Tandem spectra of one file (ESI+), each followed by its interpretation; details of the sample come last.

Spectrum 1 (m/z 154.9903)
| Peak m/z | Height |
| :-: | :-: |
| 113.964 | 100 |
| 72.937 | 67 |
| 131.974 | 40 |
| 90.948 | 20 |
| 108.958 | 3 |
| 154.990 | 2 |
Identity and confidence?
Likely inorganic or metal-containing ion. Confidence 0.80. RT = 2.3 min

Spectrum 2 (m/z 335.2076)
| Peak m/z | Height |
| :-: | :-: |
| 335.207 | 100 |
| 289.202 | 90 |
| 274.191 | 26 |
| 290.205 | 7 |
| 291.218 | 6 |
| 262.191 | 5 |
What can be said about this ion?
Formula candidates: C17H27N4O3+ (score 0.87, explains 81%). If right, neutral C17H26N4O3, [M+H]+. If C17H27N4O3+: fragments: 291.218 C16H27N4O+, 289.202 C16H25N4O+, 274.191 C16H24N3O+, 262.191 C15H24N3O+. Neutral losses: CH2O2 to 289.202. RT = 2.3 min

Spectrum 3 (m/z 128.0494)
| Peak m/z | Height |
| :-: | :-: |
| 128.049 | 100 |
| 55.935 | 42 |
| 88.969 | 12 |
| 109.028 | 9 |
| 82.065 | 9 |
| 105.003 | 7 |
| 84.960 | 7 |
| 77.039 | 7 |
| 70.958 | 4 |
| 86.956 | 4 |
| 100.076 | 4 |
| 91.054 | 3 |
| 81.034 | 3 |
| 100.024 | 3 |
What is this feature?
Composition C9H6N+; not identified further. This ion alone may not settle the call. RT = 2.4 min

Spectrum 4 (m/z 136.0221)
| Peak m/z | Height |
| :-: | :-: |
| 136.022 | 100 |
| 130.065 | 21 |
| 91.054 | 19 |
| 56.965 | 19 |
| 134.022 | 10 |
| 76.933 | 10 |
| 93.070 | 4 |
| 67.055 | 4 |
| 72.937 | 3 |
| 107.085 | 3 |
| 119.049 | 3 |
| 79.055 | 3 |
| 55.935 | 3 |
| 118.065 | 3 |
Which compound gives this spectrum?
Best ion formula, uncertain: C7H6NS+. This scan alone may not settle the call. RT = 2.4 min

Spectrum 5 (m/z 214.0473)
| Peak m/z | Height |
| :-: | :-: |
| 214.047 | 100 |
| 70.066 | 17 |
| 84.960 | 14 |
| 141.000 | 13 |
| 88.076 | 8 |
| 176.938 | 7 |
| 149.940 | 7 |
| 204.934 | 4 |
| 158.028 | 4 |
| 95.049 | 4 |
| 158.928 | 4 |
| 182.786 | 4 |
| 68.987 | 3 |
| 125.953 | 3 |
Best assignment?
Composition C10H9NNaO3+; not identified further. This ion alone may not settle the call. RT = 2.4 min

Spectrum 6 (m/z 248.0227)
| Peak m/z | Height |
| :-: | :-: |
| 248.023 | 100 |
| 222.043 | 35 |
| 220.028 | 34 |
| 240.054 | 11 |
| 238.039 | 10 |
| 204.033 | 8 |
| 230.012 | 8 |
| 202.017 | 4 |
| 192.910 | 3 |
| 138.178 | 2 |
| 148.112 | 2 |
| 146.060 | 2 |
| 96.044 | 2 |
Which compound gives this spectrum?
Likely calcium adduct ion: CaC10H10NO4+. Confidence 0.82. RT = 2.4 min

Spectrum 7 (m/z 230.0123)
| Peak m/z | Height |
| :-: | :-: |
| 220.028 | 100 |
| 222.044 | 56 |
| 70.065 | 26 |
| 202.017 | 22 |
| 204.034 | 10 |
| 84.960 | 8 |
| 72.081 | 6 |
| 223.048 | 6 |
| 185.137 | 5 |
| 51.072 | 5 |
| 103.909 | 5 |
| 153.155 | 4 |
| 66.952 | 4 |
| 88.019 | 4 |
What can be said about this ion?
Neutral losses: CO to 202.017. RT = 2.4 min

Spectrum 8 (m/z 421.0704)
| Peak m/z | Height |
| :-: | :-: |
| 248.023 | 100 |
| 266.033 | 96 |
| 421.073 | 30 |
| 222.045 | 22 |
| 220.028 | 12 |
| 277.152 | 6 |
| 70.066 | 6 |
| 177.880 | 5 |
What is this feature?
Formula candidates: C18H17N2O8S+ (score 0.18, explains 80%). RT = 2.4 min

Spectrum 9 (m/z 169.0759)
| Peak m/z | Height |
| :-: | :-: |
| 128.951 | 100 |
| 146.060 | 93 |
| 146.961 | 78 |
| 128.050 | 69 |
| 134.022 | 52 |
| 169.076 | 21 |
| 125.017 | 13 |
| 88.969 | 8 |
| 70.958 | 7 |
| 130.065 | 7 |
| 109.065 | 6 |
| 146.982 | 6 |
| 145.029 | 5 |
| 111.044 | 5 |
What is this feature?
Likely calcium adduct ion: CaC5H13N4+. This scan alone may not settle the call. Confidence 0.72. RT = 2.4 min

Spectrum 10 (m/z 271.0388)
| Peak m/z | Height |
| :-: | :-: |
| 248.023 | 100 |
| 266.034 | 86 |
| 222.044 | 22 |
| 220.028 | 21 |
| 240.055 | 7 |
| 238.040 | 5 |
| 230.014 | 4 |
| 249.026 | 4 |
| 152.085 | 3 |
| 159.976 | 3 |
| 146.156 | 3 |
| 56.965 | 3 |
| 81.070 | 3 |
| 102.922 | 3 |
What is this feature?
Likely metal adduct ion. Confidence 0.66. RT = 2.4 min

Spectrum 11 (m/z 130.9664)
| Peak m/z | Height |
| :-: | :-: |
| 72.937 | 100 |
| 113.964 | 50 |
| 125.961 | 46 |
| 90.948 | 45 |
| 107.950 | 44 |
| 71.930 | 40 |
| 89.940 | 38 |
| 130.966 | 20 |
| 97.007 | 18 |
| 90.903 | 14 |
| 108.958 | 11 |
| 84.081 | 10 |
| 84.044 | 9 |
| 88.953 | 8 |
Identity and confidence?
Likely inorganic or metal-containing ion. Confidence 0.80. RT = 2.4 min

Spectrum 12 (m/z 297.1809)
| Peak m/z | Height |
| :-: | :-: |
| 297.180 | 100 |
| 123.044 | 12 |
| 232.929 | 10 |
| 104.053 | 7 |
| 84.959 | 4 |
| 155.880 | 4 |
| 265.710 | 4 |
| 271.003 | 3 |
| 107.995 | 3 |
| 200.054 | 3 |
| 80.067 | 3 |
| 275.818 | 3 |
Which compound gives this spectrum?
Composition C15H25N2O4+; not identified further. This scan alone may not settle the call. RT = 2.4 min

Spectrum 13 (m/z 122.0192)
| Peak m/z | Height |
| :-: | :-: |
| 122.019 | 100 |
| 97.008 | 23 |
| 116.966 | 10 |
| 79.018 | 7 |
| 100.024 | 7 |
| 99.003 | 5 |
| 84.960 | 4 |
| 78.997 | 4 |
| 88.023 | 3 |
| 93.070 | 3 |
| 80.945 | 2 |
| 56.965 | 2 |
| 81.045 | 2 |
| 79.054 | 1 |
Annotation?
Likely inorganic or metal-containing ion. This scan alone may not settle the call. Confidence 0.78. RT = 2.4 min

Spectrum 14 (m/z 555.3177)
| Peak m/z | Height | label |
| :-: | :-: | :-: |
| 100.076 | 100 | C5H10NO+ |
| 555.318 | 28 | precursor |
| 537.309 | 14 | C30H41N4O5+ (H2O lost) |
| 155.118 | 10 | C8H15N2O+ |
| 225.092 | 8 |  |
| 539.171 | 8 |  |
| 119.159 | 7 |  |
| 94.014 | 5 | CH4NO4+ |
| 58.919 | 5 |  |
| 77.017 | 5 |  |
Which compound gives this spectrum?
Best ion formula, uncertain: C30H43N4O6+. This scan alone may not settle the call. Confidence 0.69. RT = 2.5 min

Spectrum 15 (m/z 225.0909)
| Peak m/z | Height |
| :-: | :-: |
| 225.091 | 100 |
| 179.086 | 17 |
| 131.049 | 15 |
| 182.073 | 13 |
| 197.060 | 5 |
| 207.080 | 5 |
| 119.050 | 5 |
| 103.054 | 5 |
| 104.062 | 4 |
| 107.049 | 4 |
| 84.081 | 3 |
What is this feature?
Neutral losses: H2O to 207.080, C2H4 to 197.060, CH2O2 to 179.086. Small ions: 107.049 C7H7O+, 103.054 C8H7+, 84.081 C5H10N+. RT = 2.5 min

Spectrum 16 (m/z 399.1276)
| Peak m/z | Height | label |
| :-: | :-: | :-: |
| 399.126 | 100 | precursor |
| 110.071 | 10 | C5H8N3+ |
| 86.096 | 7 | C5H12N+ |
| 389.241 | 6 |  |
| 352.223 | 6 |  |
| 60.045 | 6 | C2H6NO+ |
| 163.011 | 6 | C5H4N2NaO3+ |
| 131.115 | 6 |  |
| 70.065 | 5 | C4H8N+ |
Which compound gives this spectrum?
[M+Na]+ of C17H20N4O6, probably Riboflavin, Cc1cc2nc3c(=O)[nH]c(=O)nc-3n(CC(O)C(O)C(O)CO)c2cc1C. This scan alone may not settle the call. Confidence 0.77. RT = 2.5 min.
Ranked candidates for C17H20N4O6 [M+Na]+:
- Riboflavin, Cc1cc2nc3c(=O)[nH]c(=O)nc-3n(CC(O)C(O)C(O)CO)c2cc1C 77%
- other 23%

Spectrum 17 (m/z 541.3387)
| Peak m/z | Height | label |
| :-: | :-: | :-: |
| 191.070 | 100 | C11H11O3+ |
| 541.337 | 51 | precursor |
| 129.139 | 30 | C7H17N2+ |
| 112.112 | 25 | C7H14N+ |
| 248.128 | 20 | C14H18NO3+ |
| 377.255 | 14 | C20H33N4O3+ |
| 98.097 | 6 | C6H12N+ |
| 151.075 | 6 | C9H11O2+ |
| 155.118 | 5 | C8H15N2O+ |
| 84.081 | 5 | C5H10N+ |
| 192.073 | 5 |  |
| 393.288 | 4 |  |
| 362.241 | 3 |  |
| 247.146 | 3 |  |
Best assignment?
Likely formula C30H44N4O5 ([M+H]+, ion C30H45N4O5+). Confidence 0.89. RT = 2.5 min

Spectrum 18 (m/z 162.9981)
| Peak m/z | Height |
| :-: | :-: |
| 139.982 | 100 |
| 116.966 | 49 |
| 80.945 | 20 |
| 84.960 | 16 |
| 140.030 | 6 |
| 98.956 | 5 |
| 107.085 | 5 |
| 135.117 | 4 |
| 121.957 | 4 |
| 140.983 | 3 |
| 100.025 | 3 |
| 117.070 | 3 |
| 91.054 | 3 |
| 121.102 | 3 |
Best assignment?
Likely inorganic or metal-containing ion. Confidence 0.80. RT = 2.6 min

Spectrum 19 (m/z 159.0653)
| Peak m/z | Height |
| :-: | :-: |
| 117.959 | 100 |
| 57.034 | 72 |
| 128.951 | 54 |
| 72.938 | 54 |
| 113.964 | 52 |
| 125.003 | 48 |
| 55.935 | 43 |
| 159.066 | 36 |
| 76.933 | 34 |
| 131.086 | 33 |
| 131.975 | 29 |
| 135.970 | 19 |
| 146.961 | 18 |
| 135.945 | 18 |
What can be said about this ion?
Best ion formula, uncertain: C7H11O4+. This scan alone may not settle the call. Some main peaks are unassigned, so the spectrum may be mixed. RT = 2.6 min

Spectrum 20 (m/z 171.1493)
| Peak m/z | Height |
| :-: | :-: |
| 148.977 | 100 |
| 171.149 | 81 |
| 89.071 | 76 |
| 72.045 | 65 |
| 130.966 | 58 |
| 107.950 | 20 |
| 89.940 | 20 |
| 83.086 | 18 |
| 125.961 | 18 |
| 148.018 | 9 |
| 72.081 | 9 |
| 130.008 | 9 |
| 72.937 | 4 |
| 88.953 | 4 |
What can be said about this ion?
Best ion formula, uncertain: C9H19N2O+. RT = 2.6 min

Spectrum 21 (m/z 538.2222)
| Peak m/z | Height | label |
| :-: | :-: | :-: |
| 458.264 | 100 | C25H36N3O5+ (SO3 lost) |
| 206.118 | 58 | C12H16NO2+ |
| 72.081 | 56 | C4H10N+ |
| 222.112 | 48 | C12H16NO3+ |
| 277.192 | 13 | C16H25N2O2+ |
| 294.218 | 13 | C16H28N3O2+ |
| 441.244 | 8 |  |
| 70.065 | 8 | C4H8N+ |
| 449.243 | 7 |  |
| 466.926 | 7 |  |
| 293.812 | 6 |  |
| 388.217 | 6 |  |
| 59.978 | 5 |  |
Identity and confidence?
Likely formula C25H35N3O8S ([M+H]+, ion C25H36N3O8S+). Confidence 0.79. RT = 2.6 min

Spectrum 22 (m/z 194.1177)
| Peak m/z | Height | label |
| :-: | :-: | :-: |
| 194.117 | 100 | precursor |
| 135.044 | 64 | C8H7O2+ (C3H9N lost) |
| 133.101 | 23 | C10H13+ (CH3NO2 lost) |
| 58.066 | 21 | C3H8N+ |
| 134.104 | 7 |  |
| 147.117 | 4 |  |
| 91.054 | 2 |  |
| 105.070 | 2 |  |
| 175.111 | 2 |  |
| 107.049 | 2 |  |
| 131.085 | 2 |  |
| 136.047 | 1 |  |
| 119.085 | 1 |  |
Annotation?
[M]+ of C11H16NO2; a weak lead is (4-carboxyphenyl)methyl-trimethylazanium, C[N+](C)(C)Cc1ccc(C(=O)O)cc1 or something close to it. Confidence 0.51. RT = 2.6 min.
Ranked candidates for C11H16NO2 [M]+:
- (4-carboxyphenyl)methyl-trimethylazanium, C[N+](C)(C)Cc1ccc(C(=O)O)cc1 48%
- (3-carboxyphenyl)methyl-trimethylazanium, C[N+](C)(C)Cc1cccc(C(=O)O)c1 6%
- other 46%

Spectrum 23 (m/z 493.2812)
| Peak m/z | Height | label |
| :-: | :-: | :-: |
| 493.280 | 100 | precursor |
| 155.118 | 44 | C8H15N2O+ |
| 265.086 | 36 | C17H13O3+ |
| 98.096 | 28 | C6H12N+ |
| 251.069 | 22 | C16H11O3+ |
| 464.255 | 13 | C27H34N3O4+ (CH3N lost) |
| 100.076 | 12 | C5H10NO+ |
| 119.049 | 11 | C8H7O+ |
| 84.081 | 10 | C5H10N+ |
| 112.112 | 8 | C7H14N+ |
| 229.202 | 8 | C11H25N4O+ |
| 240.171 | 7 | C12H22N3O2+ |
| 252.759 | 6 |  |
| 322.302 | 6 |  |
Which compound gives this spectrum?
[M+H]+ of C28H36N4O4; a weak lead is O=C1C2c3cc(ccc3OC2c2ccc(O)cc2)C2CC(O)=NCCCN1CCCCNCCCN2 or something close to it. Confidence 0.51. RT = 2.6 min.
Ranked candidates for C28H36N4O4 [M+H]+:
- O=C1C2c3cc(ccc3OC2c2ccc(O)cc2)C2CC(O)=NCCCN1CCCCNCCCN2 35%
- O=C1CC2NCCCNCCCCN(CCCN1)C(=O)C=Cc1ccc(O)c(c1)Oc1ccc2cc1 12%
- O=C1CC2NCCCNCCCCN(CCCN1)C(=O)C1c3c(cccc32)OC1c1ccc(O)cc1 11%
- O=C1CC2NCCCCNCCCN(CCCN1)C(=O)C1c3cc2ccc3OC1c1ccc(O)cc1 6%
- other 36%

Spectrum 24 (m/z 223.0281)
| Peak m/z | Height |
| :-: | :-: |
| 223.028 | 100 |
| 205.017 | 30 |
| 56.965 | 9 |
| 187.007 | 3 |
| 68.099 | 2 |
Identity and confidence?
Likely calcium adduct ion: CaC9H11O4+. Confidence 0.58. RT = 2.7 min

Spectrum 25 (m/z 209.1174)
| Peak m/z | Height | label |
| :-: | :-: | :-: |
| 149.096 | 100 | C10H13O+ (C2H4O2 lost) |
| 163.112 | 84 | C11H15O+ (CH2O2 lost) |
| 145.101 | 65 | C11H13+ (CH2O2 + H2O lost) |
| 191.106 | 61 | C12H15O2+ (H2O lost) |
| 209.118 | 61 | precursor |
| 131.086 | 47 | C10H11+ (C2H6O3 lost) |
| 135.117 | 46 | C10H15+ (C2H2O3 lost) |
| 121.101 | 37 | C9H13+ (C3H4O3 lost) |
| 167.107 | 23 | C10H15O2+ (C2H2O lost) |
| 149.060 | 19 | C9H9O2+ (C3H8O lost) |
| 107.085 | 19 | C8H11+ |
| 93.070 | 10 | C7H9+ |
| 67.054 | 8 | C5H7+ |
| 119.086 | 7 | C9H11+ (C3H6O3 lost) |
Best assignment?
[M+H-H2O]+ of C12H18O4; a weak lead is 12-hydroxyjasmonic acid, O=C(O)CC1CCC(=O)C1CC=CCCO or something close to it. Confidence 0.62. RT = 2.7 min.
Ranked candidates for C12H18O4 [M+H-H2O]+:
- 12-hydroxyjasmonic acid, O=C(O)CC1CCC(=O)C1CC=CCCO 22%
- 4'-hydroxyjasmonic acid, CC(O)C=CCC1C(=O)CCC1CC(=O)O 6%
- other 72%

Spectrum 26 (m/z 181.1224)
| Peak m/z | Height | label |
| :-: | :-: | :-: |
| 121.101 | 100 | C9H13+ (C2H4O2 lost) |
| 140.068 | 15 |  |
| 163.112 | 12 | C11H15O+ (H2O lost) |
| 135.117 | 11 | C10H15+ (CH2O2 lost) |
| 116.972 | 11 |  |
| 81.070 | 10 | C6H9+ |
| 181.122 | 10 | precursor |
| 93.070 | 10 | C7H9+ (C4H8O2 lost) |
| 122.104 | 7 |  |
| 79.054 | 7 | C6H7+ |
| 119.086 | 4 | C9H11+ (C2H6O2 lost) |
| 145.101 | 4 |  |
| 56.965 | 3 |  |
| 139.982 | 3 |  |
Best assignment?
Likely formula C11H16O2 ([M+H]+, ion C11H17O2+). Confidence 0.89. RT = 2.7 min

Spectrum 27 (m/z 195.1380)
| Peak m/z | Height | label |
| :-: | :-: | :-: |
| 135.117 | 100 | C10H15+ (C2H4O2 lost) |
| 135.044 | 34 |  |
| 113.964 | 29 |  |
| 93.070 | 19 | C7H9+ |
| 79.054 | 18 | C6H7+ |
| 58.066 | 13 |  |
| 131.974 | 13 |  |
| 107.085 | 12 | C8H11+ (C4H8O2 lost) |
| 136.047 | 10 |  |
| 149.133 | 9 | C11H17+ (CH2O2 lost) |
| 151.112 | 9 | C10H15O+ (C2H4O lost) |
| 72.938 | 8 |  |
| 177.128 | 8 | C12H17O+ (H2O lost) |
| 133.101 | 7 | C10H13+ (C2H6O2 lost) |
Annotation?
Likely formula C12H18O2 ([M+H]+, ion C12H19O2+). Confidence 0.77. RT = 2.7 min.
Ranked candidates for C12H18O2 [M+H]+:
- C=C(C)C1CC=C(C)C(OC(C)=O)C1 41%
- other 59%

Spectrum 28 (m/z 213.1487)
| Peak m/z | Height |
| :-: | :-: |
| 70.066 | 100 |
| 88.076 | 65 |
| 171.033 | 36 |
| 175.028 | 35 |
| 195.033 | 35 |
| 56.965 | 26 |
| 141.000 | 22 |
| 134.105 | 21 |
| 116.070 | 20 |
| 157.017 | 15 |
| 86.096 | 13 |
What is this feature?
No annotation. RT = 2.7 min

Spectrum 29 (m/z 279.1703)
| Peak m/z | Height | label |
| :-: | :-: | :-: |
| 120.081 | 100 | C8H10N+ |
| 86.097 | 80 | C5H12N+ |
| 204.043 | 15 |  |
| 166.086 | 9 | C9H12NO2+ |
| 124.087 | 6 |  |
| 279.170 | 6 | precursor |
| 108.044 | 2 |  |
| 233.166 | 2 |  |
| 156.011 | 2 |  |
What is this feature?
[M+H]+ of C15H22N2O3; a weak lead is H-Phe-Leu-OH, CC(C)CC(NC(=O)C(N)Cc1ccccc1)C(=O)O or something close to it. Confidence 0.54. RT = 2.7 min

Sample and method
Source: Mus musculus
Mass spectrometer: Q Exactive
Time: necropsy
Method: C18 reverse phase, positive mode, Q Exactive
Latitude and longitude as deposited: 42.06 N, 87.67 W
Material: stool
Extract: methanol-water (1:1)
Strain: C57BL/6N
Sleep: sleep deprivation
Treatment: BBS (control)
Study: ONR Primary - Stool
Keywords: sleep, GNPS, ONR, Stool, Metabolomics
Accession: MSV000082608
